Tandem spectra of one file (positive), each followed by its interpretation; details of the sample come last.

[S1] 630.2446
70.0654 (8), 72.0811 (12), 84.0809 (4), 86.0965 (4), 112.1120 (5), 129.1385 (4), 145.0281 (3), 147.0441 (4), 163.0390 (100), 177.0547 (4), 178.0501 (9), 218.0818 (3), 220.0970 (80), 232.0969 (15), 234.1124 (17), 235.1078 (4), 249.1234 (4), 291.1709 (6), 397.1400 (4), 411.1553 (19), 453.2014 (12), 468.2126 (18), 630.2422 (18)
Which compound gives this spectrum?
Fragment formulas: 411.1553 C22H23N2O6+, 220.0970 C12H14NO3+, 163.0390 C9H7O3+. Ion formula probably C34H36N3O9+. (p = 0.54). Elutes at 3.2 min.

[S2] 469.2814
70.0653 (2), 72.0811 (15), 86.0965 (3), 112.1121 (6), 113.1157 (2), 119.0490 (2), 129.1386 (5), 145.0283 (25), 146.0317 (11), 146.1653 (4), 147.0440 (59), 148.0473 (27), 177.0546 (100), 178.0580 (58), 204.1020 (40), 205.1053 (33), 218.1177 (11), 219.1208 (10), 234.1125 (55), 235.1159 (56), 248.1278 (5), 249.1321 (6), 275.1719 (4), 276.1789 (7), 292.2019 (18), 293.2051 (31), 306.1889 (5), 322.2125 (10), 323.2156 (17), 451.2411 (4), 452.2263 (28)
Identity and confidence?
Small ions: 112.1121 C7H14N+, 72.0811 C4H10N+. No confident formula. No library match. Elutes at 3.2 min.

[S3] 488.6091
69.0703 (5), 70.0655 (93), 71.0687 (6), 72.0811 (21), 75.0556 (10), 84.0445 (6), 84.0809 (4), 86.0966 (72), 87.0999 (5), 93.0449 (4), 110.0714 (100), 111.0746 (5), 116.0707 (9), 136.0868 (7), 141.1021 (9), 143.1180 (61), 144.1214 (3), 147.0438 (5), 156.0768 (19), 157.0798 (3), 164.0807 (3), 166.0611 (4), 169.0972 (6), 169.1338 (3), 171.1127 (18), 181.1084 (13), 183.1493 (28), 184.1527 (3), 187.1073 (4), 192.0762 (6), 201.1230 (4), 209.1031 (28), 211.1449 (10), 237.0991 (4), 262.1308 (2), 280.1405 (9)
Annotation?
Small ions: 171.1127 C8H15N2O2+, 156.0768 C6H10N3O2+, 143.1180 C7H15N2O+, 110.0714 C5H8N3+, 86.0966 C5H12N+, 75.0556 C2H7N2O+, 72.0811 C4H10N+, 70.0655 C4H8N+. Commonly read as 110.0714 (histidine immonium), 86.0966 (leucine or isoleucine immonium), 70.0655 (proline immonium), though other structures fit. No confident formula. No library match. Elutes at 3.2 min.

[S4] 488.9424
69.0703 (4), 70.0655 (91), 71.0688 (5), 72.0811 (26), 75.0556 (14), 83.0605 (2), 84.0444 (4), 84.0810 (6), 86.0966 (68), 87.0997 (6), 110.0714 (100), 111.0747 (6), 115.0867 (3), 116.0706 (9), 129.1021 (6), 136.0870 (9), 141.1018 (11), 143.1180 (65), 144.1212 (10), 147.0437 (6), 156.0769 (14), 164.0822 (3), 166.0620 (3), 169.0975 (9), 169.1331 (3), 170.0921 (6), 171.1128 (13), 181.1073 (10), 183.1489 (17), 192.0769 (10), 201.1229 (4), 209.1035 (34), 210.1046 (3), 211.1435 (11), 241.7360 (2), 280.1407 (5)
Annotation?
Small ions: 171.1128 C8H15N2O2+, 156.0769 C6H10N3O2+, 143.1180 C7H15N2O+, 110.0714 C5H8N3+, 86.0966 C5H12N+, 75.0556 C2H7N2O+, 72.0811 C4H10N+, 70.0655 C4H8N+. Commonly read as 110.0714 (histidine immonium), 86.0966 (leucine or isoleucine immonium), 70.0655 (proline immonium), though other structures fit. No confident formula. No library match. Elutes at 3.2 min.

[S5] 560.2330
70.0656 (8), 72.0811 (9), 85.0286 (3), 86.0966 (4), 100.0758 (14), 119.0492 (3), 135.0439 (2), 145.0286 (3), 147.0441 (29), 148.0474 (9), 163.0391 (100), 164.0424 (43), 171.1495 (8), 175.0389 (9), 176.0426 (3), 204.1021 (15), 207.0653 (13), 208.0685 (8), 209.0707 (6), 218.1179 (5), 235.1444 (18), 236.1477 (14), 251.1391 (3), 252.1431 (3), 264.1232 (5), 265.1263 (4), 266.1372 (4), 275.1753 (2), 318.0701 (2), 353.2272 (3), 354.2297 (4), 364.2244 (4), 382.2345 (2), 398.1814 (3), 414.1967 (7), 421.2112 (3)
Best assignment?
Fragment formulas: 204.1021 C12H14NO2+, 163.0391 C9H7O3+, 147.0441 C9H7O2+. Ion formula probably C25H38NO13+. (p = 0.52). Elutes at 3.2 min.

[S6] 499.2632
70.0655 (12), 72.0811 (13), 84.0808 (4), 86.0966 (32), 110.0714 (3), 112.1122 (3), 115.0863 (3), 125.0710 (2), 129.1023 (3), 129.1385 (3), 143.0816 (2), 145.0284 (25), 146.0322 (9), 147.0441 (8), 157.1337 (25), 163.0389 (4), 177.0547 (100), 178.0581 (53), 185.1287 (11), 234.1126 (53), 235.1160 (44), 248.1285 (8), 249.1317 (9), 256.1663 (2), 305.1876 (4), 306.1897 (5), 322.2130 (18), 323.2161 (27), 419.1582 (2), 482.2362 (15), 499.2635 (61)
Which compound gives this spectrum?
Mass differences fit NH3 to 482.2362. Small ions: 157.1337 C8H17N2O+, 86.0966 C5H12N+, 72.0811 C4H10N+, 70.0655 C4H8N+. Commonly read as 86.0966 (leucine or isoleucine immonium), though other structures fit. Candidate ion formulas, none certain: C23H36N6NaO5+ (100% of fragment height). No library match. Elutes at 3.3 min.

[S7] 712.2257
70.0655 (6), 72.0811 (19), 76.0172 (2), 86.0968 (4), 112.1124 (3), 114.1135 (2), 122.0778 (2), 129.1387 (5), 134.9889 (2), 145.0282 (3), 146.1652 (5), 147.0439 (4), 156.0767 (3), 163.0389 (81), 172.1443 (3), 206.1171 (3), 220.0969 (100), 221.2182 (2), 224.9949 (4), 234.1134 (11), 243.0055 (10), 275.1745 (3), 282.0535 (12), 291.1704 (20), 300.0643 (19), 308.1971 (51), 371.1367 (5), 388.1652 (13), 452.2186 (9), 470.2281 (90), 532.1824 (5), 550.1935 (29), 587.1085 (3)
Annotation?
Small ions: 129.1387 C7H17N2+, 72.0811 C4H10N+, 70.0655 C4H8N+. No confident formula. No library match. Elutes at 3.3 min.

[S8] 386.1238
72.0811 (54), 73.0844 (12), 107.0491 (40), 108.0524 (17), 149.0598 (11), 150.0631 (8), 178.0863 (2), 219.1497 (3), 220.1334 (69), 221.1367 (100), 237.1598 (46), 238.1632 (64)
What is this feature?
Small ions: 107.0491 C7H7O+, 72.0811 C4H10N+. No confident formula. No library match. Elutes at 3.3 min.

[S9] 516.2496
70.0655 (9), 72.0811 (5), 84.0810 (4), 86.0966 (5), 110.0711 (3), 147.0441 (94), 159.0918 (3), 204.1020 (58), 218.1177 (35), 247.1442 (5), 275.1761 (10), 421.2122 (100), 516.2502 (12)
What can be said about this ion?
Small ions: 86.0966 C5H12N+, 70.0655 C4H8N+. Candidate ion formulas, none certain: C30H34N3O5+ (98% of fragment height). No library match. Elutes at 3.4 min.

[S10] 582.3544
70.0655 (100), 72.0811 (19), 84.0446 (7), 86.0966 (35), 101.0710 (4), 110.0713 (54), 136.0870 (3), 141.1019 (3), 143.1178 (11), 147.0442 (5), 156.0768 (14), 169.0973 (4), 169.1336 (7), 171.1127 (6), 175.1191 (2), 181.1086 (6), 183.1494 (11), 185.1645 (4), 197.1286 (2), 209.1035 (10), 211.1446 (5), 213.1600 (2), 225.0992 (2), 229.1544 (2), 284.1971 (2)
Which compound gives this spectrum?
Small ions: 169.1336 C9H17N2O+, 156.0768 C6H10N3O2+, 143.1178 C7H15N2O+, 110.0713 C5H8N3+, 86.0966 C5H12N+, 84.0446 C4H6NO+, 72.0811 C4H10N+, 70.0655 C4H8N+. Commonly read as 110.0713 (histidine immonium), 86.0966 (leucine or isoleucine immonium), 70.0655 (proline immonium), though other structures fit. No confident formula. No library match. Elutes at 3.4 min.

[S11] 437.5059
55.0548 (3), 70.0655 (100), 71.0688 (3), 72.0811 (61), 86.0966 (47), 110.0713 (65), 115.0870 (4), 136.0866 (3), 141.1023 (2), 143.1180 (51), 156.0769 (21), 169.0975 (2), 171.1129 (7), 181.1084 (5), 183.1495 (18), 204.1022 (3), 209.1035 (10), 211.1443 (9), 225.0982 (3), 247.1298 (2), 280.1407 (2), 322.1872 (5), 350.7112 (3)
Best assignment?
Small ions: 171.1129 C8H15N2O2+, 156.0769 C6H10N3O2+, 143.1180 C7H15N2O+, 110.0713 C5H8N3+, 86.0966 C5H12N+, 72.0811 C4H10N+, 70.0655 C4H8N+. Commonly read as 110.0713 (histidine immonium), 86.0966 (leucine or isoleucine immonium), 70.0655 (proline immonium), though other structures fit. No confident formula. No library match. Elutes at 3.4 min.

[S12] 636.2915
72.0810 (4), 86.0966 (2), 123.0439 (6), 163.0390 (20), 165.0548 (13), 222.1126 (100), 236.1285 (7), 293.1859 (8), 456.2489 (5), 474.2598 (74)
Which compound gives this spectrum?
Fragments: 474.2598 C25H36N3O6+, 293.1859 C16H25N2O3+, 236.1285 C13H18NO3+, 222.1126 C12H16NO3+, 165.0548 C9H9O3+, 163.0390 C9H7O3+. Ion formula probably C34H42N3O9+. (p = 0.76). Elutes at 3.4 min.

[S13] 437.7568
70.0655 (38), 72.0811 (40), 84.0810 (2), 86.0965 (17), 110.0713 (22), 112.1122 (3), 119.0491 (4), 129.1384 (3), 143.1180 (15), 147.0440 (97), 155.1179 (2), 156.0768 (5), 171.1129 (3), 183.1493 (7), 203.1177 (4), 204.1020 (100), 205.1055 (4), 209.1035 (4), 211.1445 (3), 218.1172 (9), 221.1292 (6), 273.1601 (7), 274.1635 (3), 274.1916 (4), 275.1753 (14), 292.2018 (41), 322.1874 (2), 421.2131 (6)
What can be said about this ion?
Small ions: 156.0768 C6H10N3O2+, 143.1180 C7H15N2O+, 110.0713 C5H8N3+, 86.0965 C5H12N+, 72.0811 C4H10N+, 70.0655 C4H8N+. Commonly read as 110.0713 (histidine immonium), 86.0965 (leucine or isoleucine immonium), 70.0655 (proline immonium), though other structures fit. No confident formula. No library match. Elutes at 3.5 min.

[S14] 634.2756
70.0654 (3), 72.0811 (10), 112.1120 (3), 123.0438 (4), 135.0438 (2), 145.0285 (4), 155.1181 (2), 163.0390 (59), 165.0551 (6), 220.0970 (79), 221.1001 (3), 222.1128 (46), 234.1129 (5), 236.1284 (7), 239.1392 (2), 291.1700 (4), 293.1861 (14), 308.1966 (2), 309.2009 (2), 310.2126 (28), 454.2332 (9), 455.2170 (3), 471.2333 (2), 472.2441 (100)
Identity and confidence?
Ion formula probably C34H40N3O9+. (p = 0.54). Elutes at 3.5 min.

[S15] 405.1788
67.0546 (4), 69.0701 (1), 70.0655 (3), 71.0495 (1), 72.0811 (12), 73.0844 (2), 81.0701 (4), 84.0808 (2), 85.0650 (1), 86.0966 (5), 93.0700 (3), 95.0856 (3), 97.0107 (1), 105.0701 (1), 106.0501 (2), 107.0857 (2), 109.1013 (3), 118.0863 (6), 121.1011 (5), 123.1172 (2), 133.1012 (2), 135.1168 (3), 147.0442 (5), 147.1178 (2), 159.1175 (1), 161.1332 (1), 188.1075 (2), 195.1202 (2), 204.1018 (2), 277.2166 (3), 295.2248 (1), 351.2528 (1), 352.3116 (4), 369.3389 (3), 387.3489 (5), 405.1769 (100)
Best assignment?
Ion C22H26N2NaO4+, likely [M+Na]+ of C22H26N2O4; structure open. This ion alone may not settle the call. (p = 0.71). Elutes at 3.5 min.

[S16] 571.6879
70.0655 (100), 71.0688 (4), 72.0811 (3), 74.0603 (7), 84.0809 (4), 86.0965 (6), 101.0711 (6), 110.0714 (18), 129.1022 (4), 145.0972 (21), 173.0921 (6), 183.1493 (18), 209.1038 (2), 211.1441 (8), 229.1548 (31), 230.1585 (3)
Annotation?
Small ions: 173.0921 C7H13N2O3+, 145.0972 C6H13N2O2+, 110.0714 C5H8N3+, 101.0711 C4H9N2O+, 86.0965 C5H12N+, 74.0603 C3H8NO+, 70.0655 C4H8N+. Commonly read as 110.0714 (histidine immonium), 70.0655 (proline immonium), though other structures fit. No confident formula. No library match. Elutes at 3.6 min.

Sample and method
Source given for the study: environmental samples
MS platform: Q Exactive
Sample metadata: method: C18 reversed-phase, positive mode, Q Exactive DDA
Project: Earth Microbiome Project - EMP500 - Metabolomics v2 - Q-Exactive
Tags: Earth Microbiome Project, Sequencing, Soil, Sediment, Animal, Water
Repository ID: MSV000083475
